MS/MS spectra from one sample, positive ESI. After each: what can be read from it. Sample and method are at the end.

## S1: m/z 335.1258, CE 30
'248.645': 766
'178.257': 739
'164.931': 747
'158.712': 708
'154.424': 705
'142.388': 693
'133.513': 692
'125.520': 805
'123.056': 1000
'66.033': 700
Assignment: Ion formula C19H20NaO4+; adduct and structure open. Another ion of the same compound would help confirm this. Some main peaks are unassigned, so the spectrum may be mixed. The spectrum may be mixed. Elutes at 41 s.

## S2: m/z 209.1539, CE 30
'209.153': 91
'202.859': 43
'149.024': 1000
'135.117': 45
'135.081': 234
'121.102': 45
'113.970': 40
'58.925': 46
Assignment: Ion formula probably C13H21O2+. The call may need more than this one scan. Some main peaks are unassigned, so the spectrum may be mixed. The spectrum may be mixed. Elutes at 9 s.

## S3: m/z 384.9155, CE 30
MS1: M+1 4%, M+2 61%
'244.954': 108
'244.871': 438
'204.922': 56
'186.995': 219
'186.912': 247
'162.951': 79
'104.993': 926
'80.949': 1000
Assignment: Reads as salt cluster ion (C6H9O6Cl2Na6+). Elutes at 17 s.

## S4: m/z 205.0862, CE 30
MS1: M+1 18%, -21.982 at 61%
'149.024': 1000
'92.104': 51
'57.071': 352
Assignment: Ion formula C12H13O3+; adduct and structure open. Elutes at 3 s.
Peak assignments: 57.071 = C4H9+; 149.024 = C8H5O3+ loss of C4H8
Possible structures for C12H14O4 [M+H-H2O]+ (probability): Monobutyl phthalate, CCCCOC(=O)c1ccccc1C(=O)O 0.30; none of these 0.70

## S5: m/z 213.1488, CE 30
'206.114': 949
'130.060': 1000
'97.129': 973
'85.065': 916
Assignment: Ion formula probably C12H21O3+. This scan alone may not settle the call. Some main peaks are unassigned, so the spectrum may be mixed. The spectrum may be mixed. Elutes at 5 s.

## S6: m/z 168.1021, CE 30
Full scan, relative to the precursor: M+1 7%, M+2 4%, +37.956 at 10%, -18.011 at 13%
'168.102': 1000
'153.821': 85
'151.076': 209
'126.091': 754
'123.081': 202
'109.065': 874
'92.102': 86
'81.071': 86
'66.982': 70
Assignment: C9H14NO2+; most likely C9H13NO2 as [M+H]+. No structure assigned. Elutes at 3 s.
Peak assignments: 81.071 = C6H9+ loss of C3H5NO2; 109.065 = C7H9O+ loss of C2H5NO; 123.081 = C8H11O+ loss of CH3NO; 126.091 = C7H12NO+ loss of C2H2O; 151.076 = C9H11O2+ loss of NH3; 168.102 = precursor
Possible structures (probability): Azaspirodecanedione, O=C1CC2(CCCC2)CC(=O)N1 as [M+H]+ 0.48; p-Tolyl acetate, CC(=O)Oc1ccc(C)cc1 as [M+NH4]+ 0.12; o-Tolyl acetate, CC(=O)Oc1ccccc1C as [M+NH4]+ 0.04; none of these 0.36

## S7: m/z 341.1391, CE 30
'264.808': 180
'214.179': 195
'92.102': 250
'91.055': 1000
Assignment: Ion formula probably C20H21O5+. The spectrum may be mixed. Elutes at 59 s.
Peak assignments: 91.055 = C7H7+

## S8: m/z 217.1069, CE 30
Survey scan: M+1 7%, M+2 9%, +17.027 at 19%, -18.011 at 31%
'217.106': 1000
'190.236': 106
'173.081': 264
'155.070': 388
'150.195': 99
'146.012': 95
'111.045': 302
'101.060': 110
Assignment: Low-mass fragments fit 111.045 C6H7O2+, 101.060 C5H9O2+. No formula scored well. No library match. Elutes at 3 s.

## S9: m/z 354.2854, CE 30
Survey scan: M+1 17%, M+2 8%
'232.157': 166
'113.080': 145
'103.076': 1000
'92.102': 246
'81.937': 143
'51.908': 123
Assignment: Ion formula probably C17H40NO6+. This scan alone may not settle the call. Elutes at 30 s.
Peak assignments: 103.076 = C5H11O2+
Possible structures for C17H36O6 [M+NH4]+ (probability): CCCCCCOCCOCCOCCOCCOCCOC 0.14; none of these 0.86

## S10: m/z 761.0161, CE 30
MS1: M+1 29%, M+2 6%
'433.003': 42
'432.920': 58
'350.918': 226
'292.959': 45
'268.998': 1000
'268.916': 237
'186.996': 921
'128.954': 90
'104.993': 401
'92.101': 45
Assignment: Reads as salt cluster ion (C18H27O18Na10+). Elutes at 20 s.

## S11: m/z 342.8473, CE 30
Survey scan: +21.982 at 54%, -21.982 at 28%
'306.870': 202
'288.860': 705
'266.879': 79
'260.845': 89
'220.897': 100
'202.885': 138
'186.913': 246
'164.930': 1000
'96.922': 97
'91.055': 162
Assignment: Reads as inorganic or metal-containing ion. Elutes at 23 s.

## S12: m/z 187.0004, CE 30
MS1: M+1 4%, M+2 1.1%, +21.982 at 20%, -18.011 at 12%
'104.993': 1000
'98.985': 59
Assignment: Ion formula C3H8O7P+; adduct and structure open. Some main peaks are unassigned, so the spectrum may be mixed. Elutes at 12 s.

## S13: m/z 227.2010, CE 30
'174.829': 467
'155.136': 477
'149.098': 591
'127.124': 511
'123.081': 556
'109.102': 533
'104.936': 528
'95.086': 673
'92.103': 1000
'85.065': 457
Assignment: Ion formula probably C14H27O2+. This scan alone may not settle the call. Some main peaks are unassigned, so the spectrum may be mixed. The spectrum may be mixed. Elutes at 58 s.

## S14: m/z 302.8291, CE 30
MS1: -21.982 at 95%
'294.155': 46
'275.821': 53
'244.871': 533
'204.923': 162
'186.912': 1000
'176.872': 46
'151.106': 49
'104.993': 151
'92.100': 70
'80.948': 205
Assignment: Reads as inorganic or metal-containing ion. Elutes at 24 s.

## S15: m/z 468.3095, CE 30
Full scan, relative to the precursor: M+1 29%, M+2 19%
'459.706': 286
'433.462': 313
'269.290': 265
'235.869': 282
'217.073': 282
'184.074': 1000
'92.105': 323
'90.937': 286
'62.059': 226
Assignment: Ion formula probably C22H47NO7P+. Elutes at 63 s.

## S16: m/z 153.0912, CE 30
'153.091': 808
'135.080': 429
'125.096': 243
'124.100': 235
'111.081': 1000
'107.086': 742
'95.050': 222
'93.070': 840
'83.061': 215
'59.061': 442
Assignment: Ion formula C9H13O2+; adduct and structure open. This scan alone may not settle the call. The spectrum may be mixed. Elutes at 6 s.
Peak assignments: 93.070 = C7H9+ loss of C2H4O2; 95.050 = C6H7O+ loss of C3H6O; 107.086 = C8H11+ loss of CH2O2; 111.081 = C7H11O+ loss of C2H2O; 125.096 = C8H13O+ loss of CO; 135.080 = C9H11O+ loss of H2O; 153.091 = precursor

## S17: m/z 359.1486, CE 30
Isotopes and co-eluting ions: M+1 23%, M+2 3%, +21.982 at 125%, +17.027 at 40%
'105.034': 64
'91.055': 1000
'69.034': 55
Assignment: C20H23O6+; most likely C20H22O6 as [M+H]+. No structure assigned. Elutes at 21 s.
Peak assignments: 69.034 = C4H5O+; 91.055 = C7H7+; 105.034 = C7H5O+
Possible structures for C20H22O6 [M+H]+ (probability): OCC(O)C1OC(c2ccccc2)OC2COC(c3ccccc3)OC21 0.30; OC1COC(c2ccccc2)OC2COC(c3ccccc3)OC2C1O 0.04; OCC1OC(c2ccccc2)OC2C(CO)OC(c3ccccc3)OC12 0.03; OCC1OC(c2ccccc2)OC1C1OC(c2ccccc2)OC1CO 0.03; OCC1OC(c2ccccc2)OC(C2COC(c3ccccc3)O2)C1O 0.03; none of these 0.57

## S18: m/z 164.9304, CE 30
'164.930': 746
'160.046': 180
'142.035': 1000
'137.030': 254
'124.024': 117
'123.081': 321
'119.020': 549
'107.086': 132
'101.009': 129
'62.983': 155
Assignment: No formula scored well. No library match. The spectrum may be mixed. Elutes at 73 s.

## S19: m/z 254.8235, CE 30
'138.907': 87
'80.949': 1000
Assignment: Reads as salt cluster ion (Cl4Na5+). Elutes at 14 s.

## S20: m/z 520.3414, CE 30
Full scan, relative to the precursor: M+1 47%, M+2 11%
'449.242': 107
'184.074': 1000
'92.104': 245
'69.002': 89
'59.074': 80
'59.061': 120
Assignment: A weak lead: LPC 18:2, C26H50NO7P, [M+H]+. This scan alone may not settle the call. Elutes at 78 s.
Peak assignments: 184.074 = C5H15NO4P+

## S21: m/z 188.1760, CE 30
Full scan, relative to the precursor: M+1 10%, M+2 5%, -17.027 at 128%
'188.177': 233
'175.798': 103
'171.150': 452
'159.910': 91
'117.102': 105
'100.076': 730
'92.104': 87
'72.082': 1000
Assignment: Tentatively N1-Acetylspermidine, CC(=O)NCCCNCCCCN (C9H21N3O, [M+H]+). Class: Carboximidic acids and derivatives. Elutes at 40 s.
Peak assignments: 72.082 = C4H10N+; 100.076 = C5H10NO+ loss of C4H12N2; 117.102 = C5H13N2O+ loss of C4H9N; 171.150 = C9H19N2O+ loss of NH3; 188.177 = precursor
Possible structures for C9H21N3O [M+H]+ (probability): N1-Acetylspermidine, CC(=O)NCCCNCCCCN 0.51; N8-Acetylspermidine, CC(=O)NCCCCNCCCN 0.06; none of these 0.43

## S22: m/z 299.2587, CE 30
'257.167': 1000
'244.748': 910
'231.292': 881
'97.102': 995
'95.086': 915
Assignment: Ion formula probably C18H35O3+. Some main peaks are unassigned, so the spectrum may be mixed. The spectrum may be mixed. Elutes at 83 s.

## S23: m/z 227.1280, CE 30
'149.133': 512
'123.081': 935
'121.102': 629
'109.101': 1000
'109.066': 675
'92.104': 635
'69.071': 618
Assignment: C12H19O4+; most likely C12H18O4 as [M+H]+. No structure assigned. The spectrum may be mixed. Elutes at 5 s.
Peak assignments: 69.071 = C5H9+; 109.066 = C7H9O+; 109.101 = C8H13+; 121.102 = C9H13+; 123.081 = C8H11O+; 149.133 = C11H17+ loss of CH2O4

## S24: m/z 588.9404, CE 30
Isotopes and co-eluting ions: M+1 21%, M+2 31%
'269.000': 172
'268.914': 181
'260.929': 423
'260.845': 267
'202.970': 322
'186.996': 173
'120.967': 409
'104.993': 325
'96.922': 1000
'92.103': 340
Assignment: Reads as inorganic or metal-containing ion. Elutes at 19 s.

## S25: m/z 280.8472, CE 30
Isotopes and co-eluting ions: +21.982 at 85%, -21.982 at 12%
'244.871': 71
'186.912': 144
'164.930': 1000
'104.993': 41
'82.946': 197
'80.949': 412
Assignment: Reads as inorganic or metal-containing ion. Elutes at 15 s.

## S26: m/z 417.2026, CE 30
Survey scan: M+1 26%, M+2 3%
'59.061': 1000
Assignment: Ion formula probably C22H29N2O6+. Another ion of the same compound would help confirm this. Elutes at 46 s.
Peak assignments: 59.061 = C2H7N2+

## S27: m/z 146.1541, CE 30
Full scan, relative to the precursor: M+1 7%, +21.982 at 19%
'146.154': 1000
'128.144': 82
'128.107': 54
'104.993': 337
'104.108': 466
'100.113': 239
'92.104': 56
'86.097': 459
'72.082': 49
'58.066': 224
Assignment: C8H20NO+; most likely C8H19NO as [M+H]+. No structure assigned. Class: Organonitrogen compounds. Elutes at 31 s.
Peak assignments: 58.066 = C3H8N+ loss of C5H12O; 72.082 = C4H10N+ loss of C4H10O; 86.097 = C5H12N+ loss of C3H8O; 100.113 = C6H14N+ loss of C2H6O; 104.108 = C5H14NO+ loss of C3H6; 128.144 = C8H18N+ loss of H2O; 146.154 = precursor
Possible structures for C8H19NO [M+H]+ (probability): N-ethyl-N-propylpropan-1-amine oxide, CCC[N+]([O-])(CC)CCC 0.31; CCCC[N+](C)([O-])CCC (in silico) 0.06; none of these 0.63

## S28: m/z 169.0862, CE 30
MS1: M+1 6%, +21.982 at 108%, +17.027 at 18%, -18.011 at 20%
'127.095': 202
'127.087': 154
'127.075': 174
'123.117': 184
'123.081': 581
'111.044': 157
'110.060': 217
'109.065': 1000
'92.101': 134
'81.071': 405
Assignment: C9H13O3+; most likely C9H12O3 as [M+H]+. No structure assigned. Elutes at 44 s.
Peak assignments: 81.071 = C6H9+ loss of C3H4O3; 109.065 = C7H9O+ loss of C2H4O2; 111.044 = C6H7O2+ loss of C3H6O; 123.081 = C8H11O+ loss of CH2O2; 127.075 = C7H11O2+ loss of C2H2O
Possible structures for C9H12O3 [M+H]+ (probability): 3-methyl-2-(3-oxobutyl)-2H-furan-5-one, CC(=O)CCC1OC(=O)C=C1C 0.40; 3,5-dimethyl-5-(2-oxopropyl)furan-2-one, CC(=O)CC1(C)C=C(C)C(=O)O1 0.10; CC(=O)CCC1=C(C)COC1=O (in silico) 0.05; none of these 0.45

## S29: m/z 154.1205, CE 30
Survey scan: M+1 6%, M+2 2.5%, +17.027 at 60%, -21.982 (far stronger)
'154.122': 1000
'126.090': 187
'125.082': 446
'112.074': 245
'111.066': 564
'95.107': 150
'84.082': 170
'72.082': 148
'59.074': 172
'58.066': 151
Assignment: Ion formula probably C7H17NNaO+. This scan alone may not settle the call. Elutes at 68 s.
Peak assignments: 58.066 = C3H8N+ loss of C4H9NaO; 72.082 = C4H10N+ loss of C3H7NaO; 84.082 = C5H10N+ loss of C2H7NaO; 112.074 = C4H11NNaO+ loss of C3H6; 126.090 = C5H13NNaO+ loss of C2H4; 154.122 = precursor
Possible structures for C7H17NO [M+Na]+ (probability): N,N-diethylpropan-2-amine oxide, CC[N+]([O-])(CC)C(C)C 0.18; N,N-diethylpropan-1-amine oxide, CCC[N+]([O-])(CC)CC (in silico) 0.05; none of these 0.77

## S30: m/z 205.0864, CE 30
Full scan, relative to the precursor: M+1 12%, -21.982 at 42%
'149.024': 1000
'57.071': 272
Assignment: Ion formula C12H13O3+; adduct and structure open. Elutes at 84 s.
Peak assignments: 57.071 = C4H9+; 149.024 = C8H5O3+ loss of C4H8
Possible structures for C12H14O4 [M+H-H2O]+ (probability): Monobutyl phthalate, CCCCOC(=O)c1ccccc1C(=O)O 0.30; none of these 0.70

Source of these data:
Species: Homo sapiens
MS platform: Thermo Q Exactive Orbitrap
Sample metadata: extract: methanol; strain: A375; method: positive ion mode, C18 reversed phase; material: melanoma cells; chromatography: Reversed phase; Phenomenex Kinetex C18 (30 x 2.1mm,1.7 um)
Dataset: Ranolazine induced metabolic rewiring improves melanoma responses to targeted therapy and immunotherapy - lipidomics
